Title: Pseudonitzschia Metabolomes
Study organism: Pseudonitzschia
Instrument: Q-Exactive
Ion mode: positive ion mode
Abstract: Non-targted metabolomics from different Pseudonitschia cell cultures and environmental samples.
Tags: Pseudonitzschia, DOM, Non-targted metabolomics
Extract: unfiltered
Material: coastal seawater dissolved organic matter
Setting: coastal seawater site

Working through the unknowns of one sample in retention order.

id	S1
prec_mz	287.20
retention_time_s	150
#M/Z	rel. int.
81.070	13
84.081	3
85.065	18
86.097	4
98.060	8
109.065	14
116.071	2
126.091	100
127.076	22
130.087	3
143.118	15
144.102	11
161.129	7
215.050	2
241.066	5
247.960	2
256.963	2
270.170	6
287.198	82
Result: Small ions: 127.076 C7H11O2+, 109.065 C7H9O+, 85.065 C5H9O+, 81.070 C6H9+.

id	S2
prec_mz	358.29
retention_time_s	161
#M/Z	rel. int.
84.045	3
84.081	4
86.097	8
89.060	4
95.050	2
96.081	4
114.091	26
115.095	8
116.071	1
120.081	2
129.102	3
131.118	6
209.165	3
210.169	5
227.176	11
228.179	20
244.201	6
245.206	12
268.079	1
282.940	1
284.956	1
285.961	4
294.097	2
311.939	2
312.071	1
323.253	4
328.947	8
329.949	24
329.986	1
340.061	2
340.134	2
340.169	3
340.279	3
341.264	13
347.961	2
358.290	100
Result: Small ions: 131.118 C6H15N2O+, 129.102 C6H13N2O+, 120.081 C8H10N+, 116.071 C5H10NO2+, 114.091 C6H12NO+, 96.081 C6H10N+, 95.050 C6H7O+, 89.060 C4H9O2+, 86.097 C5H12N+, 84.081 C5H10N+, 84.045 C4H6NO+.

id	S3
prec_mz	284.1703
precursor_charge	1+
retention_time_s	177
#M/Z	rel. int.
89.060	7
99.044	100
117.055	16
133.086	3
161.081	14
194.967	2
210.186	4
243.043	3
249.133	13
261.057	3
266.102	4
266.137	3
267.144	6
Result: Small ions: 89.060 C4H9O2+.

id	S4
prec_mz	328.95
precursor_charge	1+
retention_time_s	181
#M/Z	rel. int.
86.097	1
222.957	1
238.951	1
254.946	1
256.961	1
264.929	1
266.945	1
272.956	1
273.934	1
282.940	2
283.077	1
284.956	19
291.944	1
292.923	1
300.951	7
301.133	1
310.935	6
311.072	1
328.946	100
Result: Likely inorganic or metal-containing ion.

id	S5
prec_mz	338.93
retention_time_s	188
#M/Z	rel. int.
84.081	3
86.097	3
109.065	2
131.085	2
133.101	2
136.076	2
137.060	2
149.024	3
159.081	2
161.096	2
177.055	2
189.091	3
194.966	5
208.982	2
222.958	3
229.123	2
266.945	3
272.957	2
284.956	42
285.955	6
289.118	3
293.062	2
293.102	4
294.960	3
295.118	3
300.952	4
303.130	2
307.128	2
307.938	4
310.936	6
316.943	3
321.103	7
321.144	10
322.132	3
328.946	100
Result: Likely inorganic or metal-containing ion.

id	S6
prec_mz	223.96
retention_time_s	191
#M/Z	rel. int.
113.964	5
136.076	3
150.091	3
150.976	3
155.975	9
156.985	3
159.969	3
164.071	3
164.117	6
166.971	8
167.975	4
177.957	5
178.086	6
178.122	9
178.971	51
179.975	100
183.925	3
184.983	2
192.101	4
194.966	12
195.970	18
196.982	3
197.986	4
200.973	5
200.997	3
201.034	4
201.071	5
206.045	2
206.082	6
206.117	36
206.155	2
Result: Likely inorganic or metal-containing ion.

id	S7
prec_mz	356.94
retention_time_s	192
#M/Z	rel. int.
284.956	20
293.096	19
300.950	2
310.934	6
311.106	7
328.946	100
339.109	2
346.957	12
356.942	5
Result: Likely inorganic or metal-containing ion.

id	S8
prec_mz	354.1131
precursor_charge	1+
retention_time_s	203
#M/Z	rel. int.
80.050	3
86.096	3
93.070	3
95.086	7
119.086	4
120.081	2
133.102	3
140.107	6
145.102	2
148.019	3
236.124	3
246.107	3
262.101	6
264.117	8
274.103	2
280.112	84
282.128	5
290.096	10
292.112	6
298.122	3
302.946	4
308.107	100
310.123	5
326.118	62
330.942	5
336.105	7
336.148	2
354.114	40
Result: Small ions: 140.107 C8H14NO+, 95.086 C7H11+.
